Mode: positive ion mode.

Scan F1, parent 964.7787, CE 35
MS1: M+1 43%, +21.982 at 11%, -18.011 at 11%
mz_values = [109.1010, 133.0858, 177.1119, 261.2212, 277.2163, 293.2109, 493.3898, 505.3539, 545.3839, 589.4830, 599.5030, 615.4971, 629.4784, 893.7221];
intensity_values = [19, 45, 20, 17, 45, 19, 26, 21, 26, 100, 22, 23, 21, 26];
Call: Fragments with one fitting formula: 109.1010 C8H13+. tR 6.2 min.

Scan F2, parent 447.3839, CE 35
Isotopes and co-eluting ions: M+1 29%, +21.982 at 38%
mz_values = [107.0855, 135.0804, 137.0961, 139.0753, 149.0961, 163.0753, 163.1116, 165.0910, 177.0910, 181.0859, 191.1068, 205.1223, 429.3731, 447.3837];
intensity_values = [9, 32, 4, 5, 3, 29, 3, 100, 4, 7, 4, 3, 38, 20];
annotation = ["C8H11+", "C9H11O+", "", "C8H11O2+", "", "C10H11O2+", "", "C10H13O2+", "", "C10H13O3+", "", "", "C29H49O2+ (H2O lost)", "C29H51O3+ (precursor)"]
Call: [M+H]+ of C29H50O3; a weak lead is Tocopherylquinone, CC1=C(C)C(=O)C(CCC(C)(O)CCCC(C)CCCC(C)CCCC(C)C)=C(C)C1=O or something close to it. Class: Prenol lipids. tR 6.3 min.
Candidates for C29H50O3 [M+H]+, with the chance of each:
  Tocopherylquinone, CC1=C(C)C(=O)C(CCC(C)(O)CCCC(C)CCCC(C)CCCC(C)C)=C(C)C1=O 51%
  CC1=C(C)C(=O)C2(CCC(C)CCCC(C)CCCC(C)CCCC(C)C)OC2(C)C1=O 6%
  CC1=C(C)C2=C(CCC(C)(CCCC(C)CCCC(C)CCCC(C)C)O2)C(C)(O)C1=O 6%
  Cc1c(O)c(C)c2c(c1CO)OC(C)(CCCC(C)CCCC(C)CCCC(C)C)CC2 5%
  CC1=C(C)C(C)(O)C(=O)C2=C1OC(C)(CCCC(C)CCCC(C)CCCC(C)C)CC2 4%
  something else 28%

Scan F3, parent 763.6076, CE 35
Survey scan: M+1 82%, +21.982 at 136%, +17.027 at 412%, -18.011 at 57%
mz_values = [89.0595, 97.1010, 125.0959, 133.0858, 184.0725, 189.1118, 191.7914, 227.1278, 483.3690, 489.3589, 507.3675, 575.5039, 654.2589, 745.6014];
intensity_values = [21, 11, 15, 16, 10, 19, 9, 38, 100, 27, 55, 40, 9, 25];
annotation = ["", "C7H13+", "C8H13O+", "", "C9H12O4+•", "C9H17O4+", "", "C12H19O4+", "C28H51O6+", "C30H49O5+", "C30H51O6+", "C37H67O4+", "", ""]
Call: Best ion formula, uncertain: C46H83O8+. tR 6.2 min.

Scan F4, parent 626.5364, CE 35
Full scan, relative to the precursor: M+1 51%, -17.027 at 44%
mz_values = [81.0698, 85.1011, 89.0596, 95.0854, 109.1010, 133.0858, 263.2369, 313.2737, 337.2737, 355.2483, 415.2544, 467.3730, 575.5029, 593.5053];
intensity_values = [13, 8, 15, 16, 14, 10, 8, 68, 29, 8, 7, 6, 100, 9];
annotation = ["C6H9+", "C6H13+", "", "C7H11+", "C8H13+", "", "C18H31O+", "C19H37O3+", "C21H37O3+", "C20H35O5+", "", "C28H51O5+", "", ""]
Call: Best ion formula, uncertain: C37H72NO6+. tR 6.3 min.

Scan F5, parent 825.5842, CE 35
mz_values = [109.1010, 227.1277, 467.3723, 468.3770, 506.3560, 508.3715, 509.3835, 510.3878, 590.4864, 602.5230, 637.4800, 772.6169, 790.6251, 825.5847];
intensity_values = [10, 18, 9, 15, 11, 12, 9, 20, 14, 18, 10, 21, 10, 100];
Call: Fragments with one fitting formula: 109.1010 C8H13+. The spectrum may be mixed. tR 6.2 min.

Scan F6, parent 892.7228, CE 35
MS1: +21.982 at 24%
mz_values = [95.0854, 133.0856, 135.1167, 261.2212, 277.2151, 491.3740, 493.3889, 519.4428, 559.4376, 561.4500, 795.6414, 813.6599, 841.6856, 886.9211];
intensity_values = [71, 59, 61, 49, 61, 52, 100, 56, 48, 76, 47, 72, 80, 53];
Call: Fragments with one fitting formula: 135.1167 C10H15+, 95.0854 C7H11+. tR 6.3 min.

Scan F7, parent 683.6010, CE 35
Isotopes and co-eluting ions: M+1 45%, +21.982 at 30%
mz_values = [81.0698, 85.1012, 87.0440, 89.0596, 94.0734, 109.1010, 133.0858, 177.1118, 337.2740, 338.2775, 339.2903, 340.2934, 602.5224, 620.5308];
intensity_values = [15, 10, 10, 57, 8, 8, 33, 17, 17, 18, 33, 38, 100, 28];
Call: Ion formula C41H80NO6+; adduct and structure open. The selected precursor is its M+1 isotope peak. tR 6.3 min.

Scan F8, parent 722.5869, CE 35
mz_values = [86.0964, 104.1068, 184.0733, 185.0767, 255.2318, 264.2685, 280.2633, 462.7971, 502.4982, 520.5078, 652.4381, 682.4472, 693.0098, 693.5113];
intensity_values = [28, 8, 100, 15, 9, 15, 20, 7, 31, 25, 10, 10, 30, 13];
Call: Fragments with one fitting formula: 104.1068 C5H14NO+, 86.0964 C5H12N+. The spectrum may be mixed. tR 6.4 min.

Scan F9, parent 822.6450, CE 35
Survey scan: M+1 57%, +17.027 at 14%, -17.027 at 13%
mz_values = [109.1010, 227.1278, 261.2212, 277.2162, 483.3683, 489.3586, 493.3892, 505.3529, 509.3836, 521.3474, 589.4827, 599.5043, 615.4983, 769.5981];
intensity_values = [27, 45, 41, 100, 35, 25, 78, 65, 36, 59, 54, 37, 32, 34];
annotation = ["C8H13+", "C12H19O4+", "C18H29O+", "C18H29O2+", "C28H51O6+", "C30H49O5+", "C30H53O5+", "C30H49O6+", "C30H53O6+", "C30H49O7+", "C37H65O5+", "C39H67O4+", "C39H67O5+", "C48H81O7+ (2 H2O + NH3 lost)"]
Call: Best ion formula, uncertain: C48H88NO9+. tR 6.2 min.

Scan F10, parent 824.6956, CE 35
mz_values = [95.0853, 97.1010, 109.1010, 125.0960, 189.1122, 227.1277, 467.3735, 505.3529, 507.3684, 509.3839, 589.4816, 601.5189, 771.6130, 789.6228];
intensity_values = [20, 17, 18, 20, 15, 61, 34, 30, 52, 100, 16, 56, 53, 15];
annotation = ["C7H11+", "C7H13+", "C8H13+", "C8H13O+", "C9H17O4+", "C12H19O4+", "C28H51O5+", "", "", "C30H53O6+", "", "", "", ""]
Call: Best ion formula, uncertain: C49H94NO8+. The spectrum may be mixed. tR 6.2 min.

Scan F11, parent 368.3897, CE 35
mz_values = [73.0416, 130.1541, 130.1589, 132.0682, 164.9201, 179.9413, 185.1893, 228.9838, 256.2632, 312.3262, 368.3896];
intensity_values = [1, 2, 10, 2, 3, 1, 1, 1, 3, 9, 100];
annotation = ["", "", "C8H20N+", "", "", "", "C12H25O+", "", "C16H34NO+", "C20H42NO+ (C4H8 lost)", "C24H50NO+ (precursor)"]
Call: C24H50NO+; most likely C24H49NO as [M+H]+. No structure assigned. A better scan would help confirm this. tR 6.3 min.
Candidates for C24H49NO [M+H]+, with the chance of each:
  N,N-dibutylhexadecanamide, CCCCCCCCCCCCCCCC(=O)N(CCCC)CCCC 45%
  something else 55%

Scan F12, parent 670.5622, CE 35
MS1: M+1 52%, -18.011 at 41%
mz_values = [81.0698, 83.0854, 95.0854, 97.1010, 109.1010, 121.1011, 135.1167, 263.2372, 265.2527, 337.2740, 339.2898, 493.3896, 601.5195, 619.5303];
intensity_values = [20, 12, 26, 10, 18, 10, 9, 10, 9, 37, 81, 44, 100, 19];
annotation = ["C6H9+", "C6H11+", "C7H11+", "C7H13+", "C8H13+", "C9H13+", "C10H15+", "C18H31O+", "C18H33O+", "C21H37O3+", "C21H39O3+", "", "", ""]
Call: Ion formula C39H76NO7+; adduct and structure open. tR 6.2 min.

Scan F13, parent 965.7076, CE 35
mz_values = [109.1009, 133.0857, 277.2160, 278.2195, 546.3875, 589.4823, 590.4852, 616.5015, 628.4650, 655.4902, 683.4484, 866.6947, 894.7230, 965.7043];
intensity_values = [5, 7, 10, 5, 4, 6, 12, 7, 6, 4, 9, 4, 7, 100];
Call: Fragments with one fitting formula: 109.1009 C8H13+. The spectrum may be mixed. tR 6.4 min.

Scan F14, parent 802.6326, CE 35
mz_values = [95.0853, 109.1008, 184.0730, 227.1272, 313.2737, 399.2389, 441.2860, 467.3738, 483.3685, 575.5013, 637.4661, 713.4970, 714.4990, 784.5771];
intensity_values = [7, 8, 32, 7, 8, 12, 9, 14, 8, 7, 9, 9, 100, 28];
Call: Best ion formula, uncertain: C45H89NO8P+. A better scan would help confirm this. The spectrum may be mixed. tR 6.2 min.

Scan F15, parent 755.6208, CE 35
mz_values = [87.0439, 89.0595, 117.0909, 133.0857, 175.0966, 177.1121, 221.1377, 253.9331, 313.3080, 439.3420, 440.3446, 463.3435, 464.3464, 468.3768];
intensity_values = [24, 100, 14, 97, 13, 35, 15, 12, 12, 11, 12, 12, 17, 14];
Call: Fragments with one fitting formula: 117.0909 C6H13O2+, 89.0595 C4H9O2+, 87.0439 C4H7O2+. Commonly read as 89.0595 (polyethylene glycol unit), though other structures fit. The spectrum may be mixed. tR 6.2 min.

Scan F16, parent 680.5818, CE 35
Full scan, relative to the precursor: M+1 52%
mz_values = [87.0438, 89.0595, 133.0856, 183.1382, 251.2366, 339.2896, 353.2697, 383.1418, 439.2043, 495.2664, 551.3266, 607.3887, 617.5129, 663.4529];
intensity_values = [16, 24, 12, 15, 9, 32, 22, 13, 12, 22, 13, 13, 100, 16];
annotation = ["C4H7O2+", "", "", "C11H19O2+", "C17H31O+", "C21H39O3+", "C21H37O4+", "", "", "", "", "", "C39H69O5+ (C2H9NO lost)", ""]
Call: Best ion formula, uncertain: C41H78NO6+. tR 6.4 min.

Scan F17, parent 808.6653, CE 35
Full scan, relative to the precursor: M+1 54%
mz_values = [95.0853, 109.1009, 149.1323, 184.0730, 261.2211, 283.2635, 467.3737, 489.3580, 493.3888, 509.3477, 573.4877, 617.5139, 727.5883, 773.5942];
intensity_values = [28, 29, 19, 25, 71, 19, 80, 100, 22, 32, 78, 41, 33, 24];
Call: Fragments with one fitting formula: 149.1323 C11H17+, 109.1009 C8H13+, 95.0853 C7H11+. tR 6.3 min.

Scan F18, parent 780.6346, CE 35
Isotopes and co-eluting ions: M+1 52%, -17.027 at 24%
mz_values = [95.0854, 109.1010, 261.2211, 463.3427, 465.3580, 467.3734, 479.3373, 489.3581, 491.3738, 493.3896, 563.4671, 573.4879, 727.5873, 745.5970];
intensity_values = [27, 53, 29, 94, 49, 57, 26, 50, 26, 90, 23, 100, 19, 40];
annotation = ["C7H11+", "C8H13+", "C18H29O+", "C28H47O5+", "C28H49O5+", "C28H51O5+", "C28H47O6+", "", "C30H51O5+", "C30H53O5+", "C35H63O5+", "C37H65O4+", "C46H79O6+ (2 H2O + NH3 lost)", "C46H81O7+ (H2O + NH3 lost)"]
Call: Best ion formula, uncertain: C46H86NO8+. tR 6.2 min.

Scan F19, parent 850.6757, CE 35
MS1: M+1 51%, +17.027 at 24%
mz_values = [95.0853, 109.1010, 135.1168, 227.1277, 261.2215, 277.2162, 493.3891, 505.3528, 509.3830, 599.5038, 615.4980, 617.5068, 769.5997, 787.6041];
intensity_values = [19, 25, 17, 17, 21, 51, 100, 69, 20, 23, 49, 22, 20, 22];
annotation = ["C7H11+", "C8H13+", "C10H15+", "C12H19O4+", "C18H29O+", "C18H29O2+", "C30H53O5+", "C30H49O6+", "C30H53O6+", "C39H67O4+", "C39H67O5+", "", "C48H81O7+ (C2H11NO2 lost)", "C48H83O8+ (C2H9NO lost)"]
Call: Best ion formula, uncertain: C50H92NO9+. tR 6.2 min.

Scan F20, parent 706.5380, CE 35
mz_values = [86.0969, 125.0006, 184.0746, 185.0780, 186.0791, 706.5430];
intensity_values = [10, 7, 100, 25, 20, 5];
annotation = ["C5H12N+", "", "C12H10NO+", "", "", "C38H77NO8P+ (precursor)"]
Call: C38H77NO8P+; most likely C38H76NO8P as [M+H]+. No structure assigned. A better scan would help confirm this. The spectrum may be mixed. tR 6.4 min.

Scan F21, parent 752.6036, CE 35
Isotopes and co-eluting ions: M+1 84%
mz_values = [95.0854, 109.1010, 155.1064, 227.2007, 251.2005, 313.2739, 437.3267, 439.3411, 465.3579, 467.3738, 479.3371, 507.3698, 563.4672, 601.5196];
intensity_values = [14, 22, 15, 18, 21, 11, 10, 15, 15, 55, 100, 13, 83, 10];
annotation = ["C7H11+", "C8H13+", "C9H15O2+", "C14H27O2+", "C16H27O2+", "C19H37O3+", "C26H45O5+", "C26H47O5+", "C28H49O5+", "C28H51O5+", "C28H47O6+", "", "C35H63O5+", "C39H69O4+"]
Call: Best ion formula, uncertain: C44H82NO8+. tR 6.2 min.

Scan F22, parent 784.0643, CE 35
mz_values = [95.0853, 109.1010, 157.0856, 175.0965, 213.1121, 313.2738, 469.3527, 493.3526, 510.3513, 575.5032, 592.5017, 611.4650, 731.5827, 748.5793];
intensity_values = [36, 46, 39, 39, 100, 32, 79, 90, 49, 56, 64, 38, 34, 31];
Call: Fragments with one fitting formula: 157.0856 C8H13O3+, 109.1010 C8H13+, 95.0853 C7H11+. tR 6.3 min.

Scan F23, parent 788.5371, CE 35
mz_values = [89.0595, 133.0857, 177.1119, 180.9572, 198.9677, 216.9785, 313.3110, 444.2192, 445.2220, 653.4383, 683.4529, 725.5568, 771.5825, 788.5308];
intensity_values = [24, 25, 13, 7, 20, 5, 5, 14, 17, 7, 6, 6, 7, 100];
annotation = ["C4H9O2+", "", "C8H17O4+", "", "", "", "C20H41O2+", "", "", "", "", "", "", "C38H78NO15+ (precursor)"]
Call: Best ion formula, uncertain: C38H78NO15+. This spectrum alone may not be enough to confirm it. The spectrum may be mixed. tR 6.4 min.
Candidates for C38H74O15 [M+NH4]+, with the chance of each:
  CCCCCCCCCCCC(=O)OCCOCCOCCOCCOCCOCCOCCOCCOCCOCCOCCOCCOC(C)=O 8%
  CCCCCCCCCCCC(=O)OCCOCCOCCOCCOCCOCCOCCOCCOCCOCCOCCOCCC(=O)OC 4%
  something else 88%

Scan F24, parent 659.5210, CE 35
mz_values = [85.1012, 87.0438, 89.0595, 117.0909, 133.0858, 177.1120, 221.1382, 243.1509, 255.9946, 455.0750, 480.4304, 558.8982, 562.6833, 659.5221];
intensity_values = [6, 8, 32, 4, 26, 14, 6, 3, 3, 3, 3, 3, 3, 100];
annotation = ["C6H13+", "C4H7O2+", "", "C6H13O2+", "", "", "", "", "", "", "", "", "", "C39H72NaO6+ (precursor)"]
Call: Best ion formula, uncertain: C39H72NaO6+. The spectrum may be mixed. tR 6.4 min.

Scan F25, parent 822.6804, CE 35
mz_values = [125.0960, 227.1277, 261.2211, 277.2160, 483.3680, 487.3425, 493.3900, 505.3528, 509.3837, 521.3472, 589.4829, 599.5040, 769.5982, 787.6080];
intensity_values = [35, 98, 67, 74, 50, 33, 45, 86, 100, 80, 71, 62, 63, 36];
annotation = ["C8H13O+", "C12H19O4+", "C18H29O+", "C18H29O2+", "C28H51O6+", "", "C30H53O5+", "", "C30H53O6+", "", "C37H65O5+", "", "", ""]
Call: Best ion formula, uncertain: C49H92NO8+. tR 6.1 min.

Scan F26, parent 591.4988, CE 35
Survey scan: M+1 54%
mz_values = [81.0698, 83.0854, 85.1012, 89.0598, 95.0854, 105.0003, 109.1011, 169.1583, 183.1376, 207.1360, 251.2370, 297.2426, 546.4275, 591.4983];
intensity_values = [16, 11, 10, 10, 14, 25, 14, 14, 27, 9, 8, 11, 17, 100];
annotation = ["C6H9+", "C6H11+", "C6H13+", "", "C7H11+", "", "C8H13+", "C11H21O+", "C11H19O2+", "", "C17H31O+", "C18H33O3+", "", "C37H67O5+ (precursor)"]
Call: Best ion formula, uncertain: C37H67O5+. tR 6.3 min.
Candidates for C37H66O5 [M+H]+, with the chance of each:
  CCCCCCCCCCCCC=CC(O)C1CCC(C(O)CCCCCCCCCCCCC2=CC(C)OC2=O)O1 10%
  CCCCCCCCCCCCCCC(O)C1CCC(C(O)CCCCCCCCCC=CCC2=CC(C)OC2=O)O1 6%
  CCCCCCCCCCCCC(O)C1CCC(C(O)C=CCCCCCCCCCCCCC2=CC(C)OC2=O)O1 5%
  something else 79%

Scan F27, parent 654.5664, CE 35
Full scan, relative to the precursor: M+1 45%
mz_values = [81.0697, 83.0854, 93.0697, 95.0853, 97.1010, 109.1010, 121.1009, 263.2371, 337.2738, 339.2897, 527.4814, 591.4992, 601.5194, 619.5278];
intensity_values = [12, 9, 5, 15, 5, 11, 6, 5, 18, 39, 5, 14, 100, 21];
annotation = ["C6H9+", "C6H11+", "C7H9+", "C7H11+", "C7H13+", "C8H13+", "C9H13+", "C18H31O+", "C21H37O3+", "C21H39O3+", "C36H63O2+", "C37H67O5+ (C2H9NO lost)", "C39H69O4+ (2 H2O + NH3 lost)", "C39H71O5+ (H2O + NH3 lost)"]
Call: C39H76NO6+; most likely C39H72O6 as [M+NH4]+. No structure assigned. tR 6.4 min.

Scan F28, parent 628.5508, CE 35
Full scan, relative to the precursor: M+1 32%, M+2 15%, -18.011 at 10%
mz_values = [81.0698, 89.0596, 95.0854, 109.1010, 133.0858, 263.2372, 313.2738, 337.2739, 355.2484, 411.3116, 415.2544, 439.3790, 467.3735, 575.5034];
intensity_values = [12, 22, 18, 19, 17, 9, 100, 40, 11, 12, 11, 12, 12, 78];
annotation = ["C6H9+", "", "C7H11+", "C8H13+", "", "C18H31O+", "C19H37O3+", "C21H37O3+", "", "", "", "C27H51O4+", "", "C37H67O4+ (2 H2O + NH3 lost)"]
Call: C37H74NO6+; most likely C37H70O6 as [M+NH4]+. No structure assigned. tR 6.2 min.

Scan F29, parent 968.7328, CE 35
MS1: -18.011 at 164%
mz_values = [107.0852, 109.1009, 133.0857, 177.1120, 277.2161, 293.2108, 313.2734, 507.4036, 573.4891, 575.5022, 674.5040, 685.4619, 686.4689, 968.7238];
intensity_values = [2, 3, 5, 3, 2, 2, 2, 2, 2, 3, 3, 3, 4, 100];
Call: Fragments with one fitting formula: 109.1009 C8H13+, 107.0852 C8H11+. tR 6.3 min.

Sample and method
Organism or sample type: Homo sapiens
Mass spectrometer: Obitrap ID-X Tribrid
Time: 2-10 days (fresh, pre-placement)
Clinical group: deceased body donor
Decomposition stage: Fresh
Material: tibial bone
Method: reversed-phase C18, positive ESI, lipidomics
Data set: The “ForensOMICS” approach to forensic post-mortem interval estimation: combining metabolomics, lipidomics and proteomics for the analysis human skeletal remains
